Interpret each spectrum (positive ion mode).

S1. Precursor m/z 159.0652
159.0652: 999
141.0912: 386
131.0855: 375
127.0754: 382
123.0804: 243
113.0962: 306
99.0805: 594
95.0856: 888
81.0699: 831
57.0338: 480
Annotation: Ion C7H11O4+, likely [M+H]+ of C7H10O4; structure open. Confidence 0.81. tR 20.1 min.
Assigned peaks: 57.0338: C3H5O+; 81.0699: C6H9+; 159.0652: C7H11O4+ (precursor)

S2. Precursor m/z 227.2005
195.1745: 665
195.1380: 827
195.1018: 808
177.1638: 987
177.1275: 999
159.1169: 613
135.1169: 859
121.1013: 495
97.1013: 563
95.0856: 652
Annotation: Ion formula C14H27O2+; adduct and structure open. Confidence 1.00. tR 20.3 min.
Assigned peaks: 95.0856: C7H11+; 97.1013: C7H13+; 121.1013: C9H13+; 177.1638: C13H21+; 195.1745: C13H23O+

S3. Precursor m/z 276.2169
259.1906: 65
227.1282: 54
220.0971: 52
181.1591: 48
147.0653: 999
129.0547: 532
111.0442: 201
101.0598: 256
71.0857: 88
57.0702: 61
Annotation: Tentatively Mono(2-ethylhexyl) adipate, CCCCC(CC)COC(=O)CCCCC(=O)O or a related isomer (C14H26O4, [M+NH4]+). Confidence 0.64. tR 20.2 min.
Assigned peaks: 57.0702: C4H9+; 71.0857: C5H11+; 101.0598: C5H9O2+; 111.0442: C6H7O2+; 129.0547: C6H9O3+; 147.0653: C6H11O4+; 181.1591: C12H21O+; 259.1906: C14H27O4+
Structure candidates for C14H26O4 [M+NH4]+, most likely first: Mono(2-ethylhexyl) adipate, CCCCC(CC)COC(=O)CCCCC(=O)O, p=0.26; something else, p=0.74

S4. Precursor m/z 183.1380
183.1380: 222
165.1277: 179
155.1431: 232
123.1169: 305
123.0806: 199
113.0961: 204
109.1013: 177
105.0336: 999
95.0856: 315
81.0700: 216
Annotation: Ion C11H19O2+, likely [M+H]+ of C11H18O2; structure open. Confidence 0.80. tR 20.2 min.
Assigned peaks: 81.0700: C6H9+; 95.0856: C7H11+; 109.1013: C8H13+; 113.0961: C7H13O+; 123.0806: C8H11O+; 123.1169: C9H15+; 155.1431: C10H19O+; 165.1277: C11H17O+; 183.1380: C11H19O2+ (precursor)

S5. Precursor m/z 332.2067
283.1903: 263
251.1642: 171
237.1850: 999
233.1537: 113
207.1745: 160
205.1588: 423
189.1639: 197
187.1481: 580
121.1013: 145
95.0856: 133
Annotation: Tentative composition C16H30NO6+. Confidence 0.52. tR 20.3 min.
Assigned peaks: 95.0856: C7H11+; 121.1013: C9H13+; 187.1481: C14H19+; 189.1639: C14H21+; 205.1588: C14H21O+; 207.1745: C14H23O+; 233.1537: C15H21O2+; 237.1850: C15H25O2+; 251.1642: C15H23O3+

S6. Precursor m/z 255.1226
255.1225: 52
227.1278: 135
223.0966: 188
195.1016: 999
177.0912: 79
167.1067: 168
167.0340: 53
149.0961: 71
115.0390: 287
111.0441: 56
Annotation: Ion C13H19O5+, likely [M+H]+ of C13H18O5; structure open. Confidence 0.87. tR 20.3 min.
Assigned peaks: 111.0441: C6H7O2+; 115.0390: C5H7O3+; 149.0961: C10H13O+; 167.0340: C8H7O4+; 167.1067: C10H15O2+; 177.0912: C11H13O2+; 195.1016: C11H15O3+; 223.0966: C12H15O4+; 227.1278: C12H19O4+; 255.1225: C13H19O5+ (precursor)

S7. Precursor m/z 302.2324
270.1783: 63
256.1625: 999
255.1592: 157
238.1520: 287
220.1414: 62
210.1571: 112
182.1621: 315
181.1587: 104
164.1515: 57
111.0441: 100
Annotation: Ion formula C16H32NO4+; adduct and structure open. This scan alone may not settle the call. Much of the strong signal is not assigned to this ion. tR 20.2 min.

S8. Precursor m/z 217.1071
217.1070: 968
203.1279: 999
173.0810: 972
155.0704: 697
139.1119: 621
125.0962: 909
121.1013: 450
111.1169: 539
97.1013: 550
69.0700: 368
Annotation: Ion formula C10H17O5+; adduct and structure open. Confidence 0.97. tR 20.3 min.
Assigned peaks: 69.0700: C5H9+; 97.1013: C7H13+; 111.1169: C8H15+; 121.1013: C9H13+; 125.0962: C8H13O+; 139.1119: C9H15O+; 155.0704: C8H11O3+; 173.0810: C8H13O4+; 217.1070: C10H17O5+ (precursor)

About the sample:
Listed for the study as a whole: Synechococcus, environmental samples
Instrument: Q Exactive HF
Preparation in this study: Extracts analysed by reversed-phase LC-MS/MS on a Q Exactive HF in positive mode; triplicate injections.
Method: positive mode LC-MS/MS, Q Exactive HF
Dataset: DOM Interlab-LCMS 2021 - Lab24
